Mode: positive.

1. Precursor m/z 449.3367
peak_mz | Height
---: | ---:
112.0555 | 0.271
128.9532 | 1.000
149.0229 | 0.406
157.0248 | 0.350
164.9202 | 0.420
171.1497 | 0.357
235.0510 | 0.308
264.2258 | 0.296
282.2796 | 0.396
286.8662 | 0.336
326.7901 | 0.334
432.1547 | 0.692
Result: Ion formula probably C26H45N2O4+. This scan alone may not settle the call. Observed at 12.8 min.

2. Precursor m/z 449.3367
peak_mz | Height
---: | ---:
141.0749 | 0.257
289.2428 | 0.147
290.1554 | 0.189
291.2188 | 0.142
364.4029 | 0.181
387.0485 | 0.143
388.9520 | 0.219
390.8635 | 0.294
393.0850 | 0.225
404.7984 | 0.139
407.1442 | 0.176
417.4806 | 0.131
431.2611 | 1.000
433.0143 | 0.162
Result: Ion formula probably C26H45N2O4+. This scan alone may not settle the call. Some main peaks are unassigned, so the spectrum may be mixed. Observed at 12.8 min.

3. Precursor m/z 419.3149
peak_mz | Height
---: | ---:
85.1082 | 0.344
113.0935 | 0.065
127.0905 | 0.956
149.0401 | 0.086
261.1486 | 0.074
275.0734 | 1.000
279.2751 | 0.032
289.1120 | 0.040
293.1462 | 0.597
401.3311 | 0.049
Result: Ion formula probably C26H43O4+. This scan alone may not settle the call. Some main peaks are unassigned, so the spectrum may be mixed. Observed at 12.8 min.

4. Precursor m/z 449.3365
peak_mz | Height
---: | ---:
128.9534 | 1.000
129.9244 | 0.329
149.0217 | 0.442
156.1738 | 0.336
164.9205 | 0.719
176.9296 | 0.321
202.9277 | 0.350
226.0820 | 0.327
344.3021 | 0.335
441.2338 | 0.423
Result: Ion formula C26H45N2O4+; adduct and structure open. This scan alone may not settle the call. Observed at 13.0 min.

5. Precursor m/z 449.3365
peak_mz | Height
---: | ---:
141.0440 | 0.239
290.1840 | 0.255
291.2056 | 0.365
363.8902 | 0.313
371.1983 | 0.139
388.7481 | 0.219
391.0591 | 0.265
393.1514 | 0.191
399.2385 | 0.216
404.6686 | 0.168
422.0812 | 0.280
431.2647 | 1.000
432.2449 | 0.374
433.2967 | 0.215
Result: Ion formula probably C26H45N2O4+. This scan alone may not settle the call. Some main peaks are unassigned, so the spectrum may be mixed. Observed at 13.0 min.

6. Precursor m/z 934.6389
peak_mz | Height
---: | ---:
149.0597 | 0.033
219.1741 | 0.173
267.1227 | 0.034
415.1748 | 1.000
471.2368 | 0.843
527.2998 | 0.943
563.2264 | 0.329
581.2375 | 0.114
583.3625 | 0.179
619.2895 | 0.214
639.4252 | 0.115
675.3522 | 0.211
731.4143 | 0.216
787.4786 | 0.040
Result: Tentatively CC(C)(C)c1cc(CCC(=O)OCC(CO)(COC(=O)CCc2cc(C(C)(C)C)c(O)c(C(C)(C)C)c2)COC(=O)CCc2cc(C(C)(C)C)c(O)c(C(C)(C)C)c2)cc(C(C)(C)C)c1O (C56H84O10, [M+NH4]+). Observed at 13.0 min.
Structure candidates for C56H84O10 [M+NH4]+, most likely first: CC(C)(C)c1cc(CCC(=O)OCC(CO)(COC(=O)CCc2cc(C(C)(C)C)c(O)c(C(C)(C)C)c2)COC(=O)CCc2cc(C(C)(C)C)c(O)c(C(C)(C)C)c2)cc(C(C)(C)C)c1O (0.70); not listed (0.30)
Fragment ions: 219.1741 = C15H23O+; 415.1748 = C23H27O7+; 471.2368 = C27H35O7+; 527.2998 = C31H43O7+; 581.2375 = C32H37O10+; 583.3625 = C35H51O7+; 639.4252 = C39H59O7+

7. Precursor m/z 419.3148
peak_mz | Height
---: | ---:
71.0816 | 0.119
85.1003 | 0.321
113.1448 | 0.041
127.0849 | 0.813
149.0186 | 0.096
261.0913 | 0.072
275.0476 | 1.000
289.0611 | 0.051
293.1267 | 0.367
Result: Ion formula probably C26H43O4+. Some main peaks are unassigned, so the spectrum may be mixed. Observed at 13.1 min.

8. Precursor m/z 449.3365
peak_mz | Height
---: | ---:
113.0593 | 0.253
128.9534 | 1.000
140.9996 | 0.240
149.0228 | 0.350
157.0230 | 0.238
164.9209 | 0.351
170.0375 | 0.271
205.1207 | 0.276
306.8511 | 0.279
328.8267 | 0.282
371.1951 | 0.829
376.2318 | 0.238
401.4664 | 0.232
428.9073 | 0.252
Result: Ion formula probably C26H45N2O4+. This scan alone may not settle the call. Observed at 13.2 min.

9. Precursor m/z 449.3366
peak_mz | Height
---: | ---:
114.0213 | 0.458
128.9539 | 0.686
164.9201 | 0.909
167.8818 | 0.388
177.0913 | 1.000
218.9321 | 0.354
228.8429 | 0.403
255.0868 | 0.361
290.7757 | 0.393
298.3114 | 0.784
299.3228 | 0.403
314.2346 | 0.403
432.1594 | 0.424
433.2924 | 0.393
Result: Ion formula probably C26H45N2O4+. This scan alone may not settle the call. Observed at 13.4 min.

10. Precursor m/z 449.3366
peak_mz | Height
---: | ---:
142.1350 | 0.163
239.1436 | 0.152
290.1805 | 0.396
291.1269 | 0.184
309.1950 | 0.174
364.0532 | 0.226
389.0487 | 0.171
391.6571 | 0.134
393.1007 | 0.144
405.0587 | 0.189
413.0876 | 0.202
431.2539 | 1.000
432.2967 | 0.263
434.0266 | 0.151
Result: Ion formula probably C26H45N2O4+. This scan alone may not settle the call. Some main peaks are unassigned, so the spectrum may be mixed. Observed at 13.4 min.

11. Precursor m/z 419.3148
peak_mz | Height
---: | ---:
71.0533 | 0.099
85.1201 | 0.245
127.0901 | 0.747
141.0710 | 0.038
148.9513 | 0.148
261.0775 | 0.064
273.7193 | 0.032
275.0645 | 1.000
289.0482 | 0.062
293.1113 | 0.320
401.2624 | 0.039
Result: Ion formula C26H43O4+; adduct and structure open. This scan alone may not settle the call. Some main peaks are unassigned, so the spectrum may be mixed. Observed at 13.4 min.

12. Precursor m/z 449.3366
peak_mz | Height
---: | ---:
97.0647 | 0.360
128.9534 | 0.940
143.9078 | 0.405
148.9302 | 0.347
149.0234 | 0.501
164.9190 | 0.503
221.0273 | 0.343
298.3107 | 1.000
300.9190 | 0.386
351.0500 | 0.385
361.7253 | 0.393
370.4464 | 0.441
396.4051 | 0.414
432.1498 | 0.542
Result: Ion formula probably C26H45N2O4+. This scan alone may not settle the call. Observed at 13.5 min.

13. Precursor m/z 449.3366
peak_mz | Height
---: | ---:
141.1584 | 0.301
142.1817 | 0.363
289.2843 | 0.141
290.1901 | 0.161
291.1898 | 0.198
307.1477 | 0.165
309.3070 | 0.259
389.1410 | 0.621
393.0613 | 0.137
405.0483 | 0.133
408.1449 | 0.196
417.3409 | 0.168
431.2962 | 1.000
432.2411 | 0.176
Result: Ion formula probably C26H45N2O4+. This scan alone may not settle the call. Some main peaks are unassigned, so the spectrum may be mixed. Observed at 13.6 min.

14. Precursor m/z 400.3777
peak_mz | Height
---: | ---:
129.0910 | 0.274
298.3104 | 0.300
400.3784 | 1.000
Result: Ion formula probably C24H50NO3+. Observed at 13.8 min.
Fragment ions: 129.0910 = C7H13O2+; 298.3104 = C19H40NO+; 400.3784 = C24H50NO3+ precursor

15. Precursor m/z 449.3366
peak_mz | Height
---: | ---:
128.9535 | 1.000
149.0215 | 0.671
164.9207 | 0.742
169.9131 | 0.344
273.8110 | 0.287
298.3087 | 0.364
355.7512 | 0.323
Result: Ion formula probably C26H45N2O4+. This scan alone may not settle the call. Observed at 13.9 min.

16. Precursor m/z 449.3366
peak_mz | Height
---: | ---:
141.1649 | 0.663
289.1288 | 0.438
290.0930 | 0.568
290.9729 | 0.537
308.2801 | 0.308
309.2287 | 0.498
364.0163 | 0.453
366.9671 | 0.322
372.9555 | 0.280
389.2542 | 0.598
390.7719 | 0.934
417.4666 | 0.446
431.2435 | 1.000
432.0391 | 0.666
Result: Ion formula probably C26H45N2O4+. This scan alone may not settle the call. Some main peaks are unassigned, so the spectrum may be mixed. Observed at 13.9 min.

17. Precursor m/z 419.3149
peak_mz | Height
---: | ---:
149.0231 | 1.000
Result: [M+H]+ of C26H42O4; a weak lead is Octyl decyl phthalate, CCCCCCCCCCOC(=O)c1ccccc1C(=O)OCCCCCCCC or something close to it. Likely class: Benzene and substituted derivatives. Observed at 13.9 min.
Structure candidates for C26H42O4 [M+H]+, most likely first: Diisononyl phthalate, CC(C)CCCCCCOC(=O)c1ccccc1C(=O)OCCCCCCC(C)C (0.30); CCCCC(C)COC(=O)c1ccccc1C(=O)OCCC(C)CC(C)CCCC (0.06); Dinonyl phthalate, CCCCCCCCCOC(=O)c1ccccc1C(=O)OCCCCCCCCC (0.05); 2-O-butan-2-yl 1-O-tetradecyl benzene-1,2-dicarboxylate, CCCCCCCCCCCCCCOC(=O)c1ccccc1C(=O)OC(C)CC (0.05); Octyl decyl phthalate, CCCCCCCCCCOC(=O)c1ccccc1C(=O)OCCCCCCCC (0.04); not listed (0.50)
Fragment ions: 149.0231 = C8H5O3+

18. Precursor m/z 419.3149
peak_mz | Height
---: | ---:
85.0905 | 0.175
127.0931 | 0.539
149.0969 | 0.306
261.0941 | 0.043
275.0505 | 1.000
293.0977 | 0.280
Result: Ion formula C26H43O4+; adduct and structure open. This scan alone may not settle the call. Some main peaks are unassigned, so the spectrum may be mixed. Observed at 13.9 min.

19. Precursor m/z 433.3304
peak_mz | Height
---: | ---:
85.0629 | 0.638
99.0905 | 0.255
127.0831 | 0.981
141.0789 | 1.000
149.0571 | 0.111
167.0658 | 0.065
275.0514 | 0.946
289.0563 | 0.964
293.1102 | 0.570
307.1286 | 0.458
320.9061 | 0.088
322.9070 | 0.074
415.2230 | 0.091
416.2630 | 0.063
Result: Ion formula probably C27H45O4+. This scan alone may not settle the call. Some main peaks are unassigned, so the spectrum may be mixed. Observed at 13.9 min.

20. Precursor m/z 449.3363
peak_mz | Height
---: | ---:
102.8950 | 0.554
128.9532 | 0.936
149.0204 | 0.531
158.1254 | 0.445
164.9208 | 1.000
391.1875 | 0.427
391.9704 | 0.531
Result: Ion formula probably C26H45N2O4+. This scan alone may not settle the call. Observed at 14.1 min.

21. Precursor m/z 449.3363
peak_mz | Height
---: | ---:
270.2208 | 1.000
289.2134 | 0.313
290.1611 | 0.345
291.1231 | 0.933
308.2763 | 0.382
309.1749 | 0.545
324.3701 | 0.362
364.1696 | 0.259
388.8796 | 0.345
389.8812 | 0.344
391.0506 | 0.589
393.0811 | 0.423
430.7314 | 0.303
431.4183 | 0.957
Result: Ion formula probably C26H45N2O4+. Some main peaks are unassigned, so the spectrum may be mixed. Observed at 14.1 min.

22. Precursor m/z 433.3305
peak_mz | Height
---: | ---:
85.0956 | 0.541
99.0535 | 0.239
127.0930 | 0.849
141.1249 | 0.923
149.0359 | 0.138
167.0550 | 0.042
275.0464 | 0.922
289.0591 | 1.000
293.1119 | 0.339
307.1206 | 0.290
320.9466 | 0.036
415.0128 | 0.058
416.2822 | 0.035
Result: Ion formula probably C27H45O4+. This scan alone may not settle the call. Some main peaks are unassigned, so the spectrum may be mixed. Observed at 14.2 min.

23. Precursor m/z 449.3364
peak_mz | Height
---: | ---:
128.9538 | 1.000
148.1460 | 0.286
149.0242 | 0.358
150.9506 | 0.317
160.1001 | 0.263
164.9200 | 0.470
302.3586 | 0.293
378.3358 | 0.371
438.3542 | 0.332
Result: Ion formula probably C26H45N2O4+. This scan alone may not settle the call. Observed at 14.2 min.

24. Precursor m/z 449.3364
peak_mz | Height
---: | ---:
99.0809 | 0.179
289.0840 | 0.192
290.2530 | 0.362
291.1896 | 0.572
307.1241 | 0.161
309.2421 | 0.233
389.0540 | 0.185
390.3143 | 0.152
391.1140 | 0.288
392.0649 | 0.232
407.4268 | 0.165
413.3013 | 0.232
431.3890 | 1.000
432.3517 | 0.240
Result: Ion formula probably C26H45N2O4+. This scan alone may not settle the call. Some main peaks are unassigned, so the spectrum may be mixed. Observed at 14.2 min.

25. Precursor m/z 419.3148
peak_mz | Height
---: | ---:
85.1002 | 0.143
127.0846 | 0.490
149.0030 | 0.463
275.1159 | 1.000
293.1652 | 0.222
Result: Ion formula probably C26H43O4+. This scan alone may not settle the call. Some main peaks are unassigned, so the spectrum may be mixed. Observed at 14.3 min.

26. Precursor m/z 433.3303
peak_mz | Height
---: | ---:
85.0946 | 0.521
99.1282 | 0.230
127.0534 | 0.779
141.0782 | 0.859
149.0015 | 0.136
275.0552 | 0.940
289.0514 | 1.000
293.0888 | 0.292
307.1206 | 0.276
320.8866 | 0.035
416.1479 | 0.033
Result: Ion formula probably C27H45O4+. This scan alone may not settle the call. Some main peaks are unassigned, so the spectrum may be mixed. Observed at 14.3 min.

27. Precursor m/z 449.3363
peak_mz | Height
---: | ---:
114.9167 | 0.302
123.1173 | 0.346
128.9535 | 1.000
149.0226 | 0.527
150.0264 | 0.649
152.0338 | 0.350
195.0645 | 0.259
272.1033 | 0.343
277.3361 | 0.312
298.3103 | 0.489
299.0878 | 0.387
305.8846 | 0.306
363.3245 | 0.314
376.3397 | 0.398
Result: Ion formula probably C26H45N2O4+. This scan alone may not settle the call. Observed at 14.4 min.

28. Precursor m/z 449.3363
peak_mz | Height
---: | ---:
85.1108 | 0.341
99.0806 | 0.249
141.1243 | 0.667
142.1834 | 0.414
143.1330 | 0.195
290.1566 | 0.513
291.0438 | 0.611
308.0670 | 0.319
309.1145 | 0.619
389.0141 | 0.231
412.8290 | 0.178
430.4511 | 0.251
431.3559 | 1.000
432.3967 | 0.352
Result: Ion formula probably C26H45N2O4+. This scan alone may not settle the call. Some main peaks are unassigned, so the spectrum may be mixed. Observed at 14.4 min.

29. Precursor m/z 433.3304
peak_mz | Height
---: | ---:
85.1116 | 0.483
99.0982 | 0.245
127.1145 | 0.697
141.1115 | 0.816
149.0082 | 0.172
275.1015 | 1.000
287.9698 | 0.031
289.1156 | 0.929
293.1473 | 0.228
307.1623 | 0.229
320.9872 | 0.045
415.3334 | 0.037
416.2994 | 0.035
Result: Ion formula probably C27H45O4+. This scan alone may not settle the call. Some main peaks are unassigned, so the spectrum may be mixed. Observed at 14.5 min.

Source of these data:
Source: Homo sapiens
Material: plasma
Method: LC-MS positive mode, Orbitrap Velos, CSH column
Extract: modified Folch chloroform/methanol
Project: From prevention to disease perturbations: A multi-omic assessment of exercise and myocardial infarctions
